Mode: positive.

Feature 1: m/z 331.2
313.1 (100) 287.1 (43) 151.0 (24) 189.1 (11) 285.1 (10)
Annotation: Best ion formula, uncertain: C19H23O5+. This spectrum alone may not be enough to confirm it. Confidence 0.79. RT = 43.1 min CE 35.

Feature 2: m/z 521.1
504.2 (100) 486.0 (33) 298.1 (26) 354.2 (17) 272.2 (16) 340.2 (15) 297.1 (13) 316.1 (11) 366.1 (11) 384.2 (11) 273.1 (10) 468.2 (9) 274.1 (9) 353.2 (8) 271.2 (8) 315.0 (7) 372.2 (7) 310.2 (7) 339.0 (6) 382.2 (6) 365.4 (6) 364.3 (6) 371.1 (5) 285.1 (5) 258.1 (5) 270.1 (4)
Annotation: Best ion formula, uncertain: C24H25O13+. This spectrum alone may not be enough to confirm it. RT = 43.5 min CE 35.

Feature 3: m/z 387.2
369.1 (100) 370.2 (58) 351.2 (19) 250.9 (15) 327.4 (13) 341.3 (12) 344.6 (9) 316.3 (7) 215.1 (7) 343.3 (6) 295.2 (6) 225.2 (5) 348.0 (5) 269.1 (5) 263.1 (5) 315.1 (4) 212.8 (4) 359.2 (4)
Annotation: Best ion formula, uncertain: C18H27O9+. This spectrum alone may not be enough to confirm it. RT = 43.7 min CE 35.

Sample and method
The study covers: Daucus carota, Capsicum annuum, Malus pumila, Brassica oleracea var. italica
Instrument: LTQ-FT (Thermo Fisher Scientific)
Run details: organism: Fragaria x ananassa; isolate: KDRI2022_SE62_KP015; tissue: fruit
Study: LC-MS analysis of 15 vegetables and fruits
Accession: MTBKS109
